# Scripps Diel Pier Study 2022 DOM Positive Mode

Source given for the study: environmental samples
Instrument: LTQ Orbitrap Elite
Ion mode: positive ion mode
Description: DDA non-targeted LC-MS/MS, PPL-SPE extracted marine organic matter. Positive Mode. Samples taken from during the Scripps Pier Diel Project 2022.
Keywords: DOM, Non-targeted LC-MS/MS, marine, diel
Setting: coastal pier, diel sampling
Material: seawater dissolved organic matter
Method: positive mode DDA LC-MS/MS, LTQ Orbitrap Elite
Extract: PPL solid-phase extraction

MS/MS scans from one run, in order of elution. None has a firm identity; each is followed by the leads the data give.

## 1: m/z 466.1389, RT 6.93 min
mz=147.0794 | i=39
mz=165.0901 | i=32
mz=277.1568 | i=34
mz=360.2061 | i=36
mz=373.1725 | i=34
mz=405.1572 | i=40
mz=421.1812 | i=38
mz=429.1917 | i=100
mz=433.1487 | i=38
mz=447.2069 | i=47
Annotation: Formula: undetermined. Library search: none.

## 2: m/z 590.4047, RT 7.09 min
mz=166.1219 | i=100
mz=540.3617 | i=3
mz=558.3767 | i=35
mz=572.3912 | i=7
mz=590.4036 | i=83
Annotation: Ion formula C34H56NO7+; adduct and structure open. A better scan would help confirm this.
Peak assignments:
- m/z 590.4036 C34H56NO7+ precursor
- m/z 572.3912 C34H54NO6+ loss of H2O
- m/z 558.3767 C33H52NO6+ loss of CH4O
- m/z 166.1219 C10H16NO+

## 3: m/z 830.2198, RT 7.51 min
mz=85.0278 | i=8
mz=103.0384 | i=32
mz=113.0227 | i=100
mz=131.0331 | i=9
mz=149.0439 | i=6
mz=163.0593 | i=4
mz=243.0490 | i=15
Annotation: Fragments with one fitting formula: 149.0439 C5H9O5+, 113.0227 C5H5O3+, 103.0384 C4H7O3+, 85.0278 C4H5O2+. Formula: undetermined. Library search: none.

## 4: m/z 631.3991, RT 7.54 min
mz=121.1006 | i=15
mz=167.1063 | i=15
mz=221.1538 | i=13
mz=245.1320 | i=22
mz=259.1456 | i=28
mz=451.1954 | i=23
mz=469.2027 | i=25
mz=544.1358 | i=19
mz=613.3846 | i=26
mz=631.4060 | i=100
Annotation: Fragments with one fitting formula: 167.1063 C10H15O2+, 121.1006 C9H13+. Formula: undetermined. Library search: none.

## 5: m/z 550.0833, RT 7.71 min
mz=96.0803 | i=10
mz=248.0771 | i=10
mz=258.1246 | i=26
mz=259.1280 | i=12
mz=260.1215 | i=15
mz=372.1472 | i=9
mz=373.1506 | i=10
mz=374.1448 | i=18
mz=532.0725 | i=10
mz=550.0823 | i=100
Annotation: Fragments with one fitting formula: 96.0803 C6H10N+. Formula: undetermined. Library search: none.

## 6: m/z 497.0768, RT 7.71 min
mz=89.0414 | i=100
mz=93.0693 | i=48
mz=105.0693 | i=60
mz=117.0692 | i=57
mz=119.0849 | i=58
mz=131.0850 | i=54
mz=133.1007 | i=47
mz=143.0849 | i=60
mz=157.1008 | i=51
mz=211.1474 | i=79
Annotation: Fragments with one fitting formula: 157.1008 C12H13+, 143.0849 C11H11+, 133.1007 C10H13+, 131.0850 C10H11+, 119.0849 C9H11+, 117.0692 C9H9+, 105.0693 C8H9+, 93.0693 C7H9+. Tentative formulas, best first: C18H25O12S2+ 0.11. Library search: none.

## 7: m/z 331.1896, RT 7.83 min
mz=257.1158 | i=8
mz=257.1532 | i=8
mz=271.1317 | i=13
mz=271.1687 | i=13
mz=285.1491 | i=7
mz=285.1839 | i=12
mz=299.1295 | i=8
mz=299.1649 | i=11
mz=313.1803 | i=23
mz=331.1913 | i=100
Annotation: Mass differences fit CH2O2 to 285.1839, C2H4O2 to 271.1687. Formula: undetermined. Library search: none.

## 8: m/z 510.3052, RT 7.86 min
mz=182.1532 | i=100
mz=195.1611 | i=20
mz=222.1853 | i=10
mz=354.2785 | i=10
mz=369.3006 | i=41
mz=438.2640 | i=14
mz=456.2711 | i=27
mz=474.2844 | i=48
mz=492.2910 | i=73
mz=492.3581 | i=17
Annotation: Likely formula C27H43NO8 ([M+H]+, ion C27H44NO8+).
Peak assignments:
- m/z 474.2844 C27H40NO6+ loss of 2 H2O
- m/z 456.2711 C27H38NO5+ loss of 3 H2O
- m/z 369.3006 C25H39NO+•
- m/z 354.2785 C24H36NO+
- m/z 182.1532 C11H20NO+
Chance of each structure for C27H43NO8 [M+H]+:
- 0.17 Veracevine, CC1CCC2N(C1)CC1C3(O)CC45OC6(O)C(O)CCC4(C)C6CCC5C3(O)CC(O)C1(O)C2(C)O
- 0.05 CC1CCC2N(C1)CC1C(C(O)C(O)C3(O)C1CC14OC5(O)C(O)CCC1(C)C5CC(O)C34)C2(C)O
- 0.78 other

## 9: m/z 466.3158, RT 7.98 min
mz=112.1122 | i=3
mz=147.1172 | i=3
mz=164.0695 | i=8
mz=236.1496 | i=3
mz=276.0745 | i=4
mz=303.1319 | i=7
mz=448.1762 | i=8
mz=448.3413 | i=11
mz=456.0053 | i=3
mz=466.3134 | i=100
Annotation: Best ion formula, uncertain: C26H44NO6+.

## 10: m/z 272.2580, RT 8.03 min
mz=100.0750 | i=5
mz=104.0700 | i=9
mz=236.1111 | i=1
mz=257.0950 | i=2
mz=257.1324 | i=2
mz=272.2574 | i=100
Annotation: Likely formula C16H33NO2 ([M+H]+, ion C16H34NO2+).
Peak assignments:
- m/z 272.2574 C16H34NO2+ precursor
- m/z 104.0700 C4H10NO2+
- m/z 100.0750 C5H10NO+
Chance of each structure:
- 0.38 2-(Dodecyldimethylammonio)acetate, CCCCCCCCCCCC[N+](C)(C)CC(=O)[O-] as [M+H]+
- 0.04 Dodecyl methacrylate, C=C(C)C(=O)OCCCCCCCCCCCC as [M+NH4]+
- 0.58 other

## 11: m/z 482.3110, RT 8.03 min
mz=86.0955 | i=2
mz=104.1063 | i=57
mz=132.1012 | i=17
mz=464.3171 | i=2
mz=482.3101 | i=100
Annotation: Tentative formulas, best first: C26H44NO7+ 0.74. Under C26H44NO7+: fragment formulas: 132.1012 C6H14NO2+, 104.1063 C5H14NO+. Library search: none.

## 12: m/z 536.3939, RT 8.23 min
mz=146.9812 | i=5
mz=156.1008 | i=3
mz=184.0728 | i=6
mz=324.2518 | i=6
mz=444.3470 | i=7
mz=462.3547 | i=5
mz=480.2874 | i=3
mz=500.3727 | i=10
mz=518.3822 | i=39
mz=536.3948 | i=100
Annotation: Best ion formula, uncertain: C31H54NO6+. A better scan would help confirm this.
Peak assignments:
- m/z 536.3948 C31H54NO6+ precursor
- m/z 518.3822 C31H52NO5+ loss of H2O
- m/z 500.3727 C31H50NO4+ loss of 2 H2O
- m/z 462.3547 C28H48NO4+ loss of C3H6O2
- m/z 324.2518 C19H34NO3+
- m/z 184.0728 C9H12O4+•
- m/z 156.1008 C8H14NO2+

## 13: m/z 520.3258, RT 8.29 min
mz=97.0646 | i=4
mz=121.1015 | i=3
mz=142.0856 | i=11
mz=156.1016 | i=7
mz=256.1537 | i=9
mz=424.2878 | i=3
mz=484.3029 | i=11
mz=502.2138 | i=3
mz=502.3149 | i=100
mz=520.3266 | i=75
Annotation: Best ion formula, uncertain: C29H46NO7+.
Peak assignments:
- m/z 520.3266 C29H46NO7+ precursor
- m/z 502.3149 C29H44NO6+ loss of H2O
- m/z 484.3029 C29H42NO5+ loss of 2 H2O
- m/z 256.1537 C13H22NO4+
- m/z 156.1016 C8H14NO2+
- m/z 142.0856 C7H12NO2+

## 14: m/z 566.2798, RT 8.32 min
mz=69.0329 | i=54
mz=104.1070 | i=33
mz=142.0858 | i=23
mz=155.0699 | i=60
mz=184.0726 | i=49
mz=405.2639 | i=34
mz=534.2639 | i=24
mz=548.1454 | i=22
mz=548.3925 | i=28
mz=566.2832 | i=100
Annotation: Fragments with one fitting formula: 155.0699 C8H11O3+, 142.0858 C7H12NO2+, 104.1070 C5H14NO+, 69.0329 C4H5O+. Commonly read as 104.1070 (choline), though other structures fit. Formula: undetermined. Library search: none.

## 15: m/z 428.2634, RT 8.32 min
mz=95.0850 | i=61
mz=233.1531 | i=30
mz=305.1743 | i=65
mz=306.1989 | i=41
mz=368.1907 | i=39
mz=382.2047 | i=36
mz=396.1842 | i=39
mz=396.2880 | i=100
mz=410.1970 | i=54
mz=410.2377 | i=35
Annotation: Fragments with one fitting formula: 95.0850 C7H11+. Formula: undetermined. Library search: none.

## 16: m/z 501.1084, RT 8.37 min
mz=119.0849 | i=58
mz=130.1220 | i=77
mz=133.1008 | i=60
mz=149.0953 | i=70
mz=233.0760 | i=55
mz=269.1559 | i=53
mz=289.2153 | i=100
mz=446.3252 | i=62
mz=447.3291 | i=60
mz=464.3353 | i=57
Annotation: Fragments with one fitting formula: 149.0953 C10H13O+, 133.1008 C10H13+, 130.1220 C7H16NO+, 119.0849 C9H11+. Formula: undetermined. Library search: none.

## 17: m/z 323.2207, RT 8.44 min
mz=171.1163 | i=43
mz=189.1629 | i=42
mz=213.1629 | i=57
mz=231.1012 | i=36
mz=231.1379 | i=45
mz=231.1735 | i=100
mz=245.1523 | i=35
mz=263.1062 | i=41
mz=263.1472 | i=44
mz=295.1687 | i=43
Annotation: Best ion formula, uncertain: C19H31O4+.

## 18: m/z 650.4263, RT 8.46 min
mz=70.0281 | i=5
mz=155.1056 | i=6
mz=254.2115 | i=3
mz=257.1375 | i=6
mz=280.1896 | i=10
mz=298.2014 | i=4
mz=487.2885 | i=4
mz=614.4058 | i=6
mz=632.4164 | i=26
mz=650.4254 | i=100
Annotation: Fragments with one fitting formula: 155.1056 C9H15O2+, 70.0281 C3H4NO+. Formula: undetermined. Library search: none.

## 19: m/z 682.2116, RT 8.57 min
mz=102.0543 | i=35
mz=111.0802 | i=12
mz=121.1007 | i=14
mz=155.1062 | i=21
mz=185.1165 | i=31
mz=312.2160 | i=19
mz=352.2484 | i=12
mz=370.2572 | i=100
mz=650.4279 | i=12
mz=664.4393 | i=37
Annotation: Fragments with one fitting formula: 155.1062 C9H15O2+, 121.1007 C9H13+, 111.0802 C7H11O+, 102.0543 C4H8NO2+. Formula: undetermined. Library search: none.

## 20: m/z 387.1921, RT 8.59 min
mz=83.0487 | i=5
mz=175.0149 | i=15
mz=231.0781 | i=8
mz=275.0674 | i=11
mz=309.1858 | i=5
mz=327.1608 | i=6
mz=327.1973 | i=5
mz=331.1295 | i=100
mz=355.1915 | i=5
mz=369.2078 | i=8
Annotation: Mass differences fit C4H8 to 331.1295. Fragments with one fitting formula: 83.0487 C5H7O+. Formula: undetermined. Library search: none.

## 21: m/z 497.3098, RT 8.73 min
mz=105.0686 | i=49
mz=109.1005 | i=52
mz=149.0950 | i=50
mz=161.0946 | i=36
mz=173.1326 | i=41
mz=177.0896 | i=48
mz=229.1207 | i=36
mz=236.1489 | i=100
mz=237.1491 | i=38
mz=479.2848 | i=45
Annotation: Best ion formula, uncertain: C27H45O8+.

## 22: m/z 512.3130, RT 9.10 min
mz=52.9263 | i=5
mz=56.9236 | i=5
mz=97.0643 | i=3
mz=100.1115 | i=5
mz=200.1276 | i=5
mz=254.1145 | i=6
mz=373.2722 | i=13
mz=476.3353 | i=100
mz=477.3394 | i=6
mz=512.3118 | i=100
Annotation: Mass differences fit HCl to 476.3353. Fragments with one fitting formula: 100.1115 C6H14N+. Formula: undetermined. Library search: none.

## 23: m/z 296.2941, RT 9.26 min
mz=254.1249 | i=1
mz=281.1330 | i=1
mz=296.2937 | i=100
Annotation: Ion formula C19H38NO+; adduct and structure open. Possibly formed in the source.

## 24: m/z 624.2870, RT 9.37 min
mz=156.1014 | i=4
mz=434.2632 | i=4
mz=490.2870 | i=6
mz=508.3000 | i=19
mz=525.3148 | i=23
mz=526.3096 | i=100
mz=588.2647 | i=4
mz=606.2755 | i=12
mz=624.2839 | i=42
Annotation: Mass differences fit H2O to 606.2755, H3PO4 to 526.3096. Formula: undetermined. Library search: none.

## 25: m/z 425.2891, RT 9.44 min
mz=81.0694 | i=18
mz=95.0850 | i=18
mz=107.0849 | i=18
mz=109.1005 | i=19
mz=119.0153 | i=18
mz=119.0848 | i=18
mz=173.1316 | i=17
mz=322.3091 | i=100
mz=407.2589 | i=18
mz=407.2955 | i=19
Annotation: Best ion formula, uncertain: C24H41O6+.
Peak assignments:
- m/z 173.1316 C13H17+
- m/z 119.0848 C9H11+
- m/z 109.1005 C8H13+
- m/z 107.0849 C8H11+
- m/z 95.0850 C7H11+
- m/z 81.0694 C6H9+

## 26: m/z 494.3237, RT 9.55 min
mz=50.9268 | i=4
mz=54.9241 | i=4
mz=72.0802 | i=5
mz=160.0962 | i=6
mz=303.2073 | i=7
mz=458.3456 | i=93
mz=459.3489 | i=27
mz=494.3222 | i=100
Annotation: Mass differences fit HCl to 458.3456. Fragments with one fitting formula: 160.0962 C7H14NO3+, 72.0802 C4H10N+. Formula: undetermined. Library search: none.

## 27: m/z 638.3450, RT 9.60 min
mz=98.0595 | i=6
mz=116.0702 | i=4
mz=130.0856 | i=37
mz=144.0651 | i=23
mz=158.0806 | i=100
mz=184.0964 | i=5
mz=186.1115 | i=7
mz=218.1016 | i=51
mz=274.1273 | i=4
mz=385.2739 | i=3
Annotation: Fragments with one fitting formula: 158.0806 C7H12NO3+, 144.0651 C6H10NO3+, 130.0856 C6H12NO2+, 98.0595 C5H8NO+. Formula: undetermined. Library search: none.

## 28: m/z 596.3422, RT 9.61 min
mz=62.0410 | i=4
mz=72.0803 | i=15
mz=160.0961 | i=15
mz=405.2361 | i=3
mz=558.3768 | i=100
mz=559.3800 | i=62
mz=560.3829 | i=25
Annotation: Fragments with one fitting formula: 160.0961 C7H14NO3+, 72.0803 C4H10N+. Formula: undetermined. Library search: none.

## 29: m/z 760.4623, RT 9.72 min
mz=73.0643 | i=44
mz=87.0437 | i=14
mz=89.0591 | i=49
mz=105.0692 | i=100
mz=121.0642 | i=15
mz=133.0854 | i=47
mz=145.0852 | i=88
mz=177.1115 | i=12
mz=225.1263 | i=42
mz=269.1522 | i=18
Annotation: Fragments with one fitting formula: 145.0852 C7H13O3+, 133.0854 C6H13O3+, 121.0642 C8H9O+, 105.0692 C8H9+, 89.0591 C4H9O2+, 87.0437 C4H7O2+, 73.0643 C4H9O+. Commonly read as 133.0854 (polyethylene glycol unit), 89.0591 (polyethylene glycol unit), though other structures fit. Formula: undetermined. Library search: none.

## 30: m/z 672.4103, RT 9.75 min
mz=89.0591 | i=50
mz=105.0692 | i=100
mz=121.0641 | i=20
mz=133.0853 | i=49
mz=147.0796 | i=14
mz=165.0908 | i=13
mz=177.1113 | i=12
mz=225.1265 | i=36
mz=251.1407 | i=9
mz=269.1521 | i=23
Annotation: Likely formula C38H54O9 ([M+NH4]+, ion C38H58NO9+).
Peak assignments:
- m/z 269.1521 C18H21O2+
- m/z 225.1265 C16H17O+
- m/z 165.0908 C10H13O2+
- m/z 147.0796 C10H11O+
- m/z 121.0641 C8H9O+
- m/z 105.0692 C8H9+
Chance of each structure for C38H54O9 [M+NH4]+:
- 0.15 CC(OCCOCCOCCOCCOCCOCCOCCOCCOc1ccc(C(C)c2ccccc2)cc1)c1ccccc1 (in silico)
- 0.85 other

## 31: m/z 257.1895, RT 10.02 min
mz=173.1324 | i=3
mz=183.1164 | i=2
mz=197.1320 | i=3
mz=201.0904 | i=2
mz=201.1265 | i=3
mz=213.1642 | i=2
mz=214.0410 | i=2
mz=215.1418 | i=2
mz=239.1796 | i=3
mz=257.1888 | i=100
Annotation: Likely formula C18H24O ([M+H]+, ion C18H25O+).

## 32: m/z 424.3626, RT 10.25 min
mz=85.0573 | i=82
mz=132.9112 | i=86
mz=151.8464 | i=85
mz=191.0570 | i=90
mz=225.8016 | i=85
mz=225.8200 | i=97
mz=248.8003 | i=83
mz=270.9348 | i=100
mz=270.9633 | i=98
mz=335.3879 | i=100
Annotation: Ion formula C22H50NO6+; adduct and structure open. A better scan would help confirm this.

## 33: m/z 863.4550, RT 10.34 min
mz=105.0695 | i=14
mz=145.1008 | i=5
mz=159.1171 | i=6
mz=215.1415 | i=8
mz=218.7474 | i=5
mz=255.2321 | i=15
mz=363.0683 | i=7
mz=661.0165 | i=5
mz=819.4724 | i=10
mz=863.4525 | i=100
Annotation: Ion formula C47H68NaO13+; adduct and structure open. Another ion of the same compound would help confirm this.

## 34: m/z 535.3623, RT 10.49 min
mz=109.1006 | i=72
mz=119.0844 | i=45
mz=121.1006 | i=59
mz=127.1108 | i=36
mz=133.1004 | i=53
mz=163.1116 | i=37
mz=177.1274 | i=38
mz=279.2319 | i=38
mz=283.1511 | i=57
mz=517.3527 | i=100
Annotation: Ion formula C31H51O7+; adduct and structure open.
Peak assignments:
- m/z 177.1274 C12H17O+
- m/z 163.1116 C11H15O+
- m/z 133.1004 C10H13+
- m/z 127.1108 C8H15O+
- m/z 121.1006 C9H13+
- m/z 119.0844 C9H11+
- m/z 109.1006 C8H13+
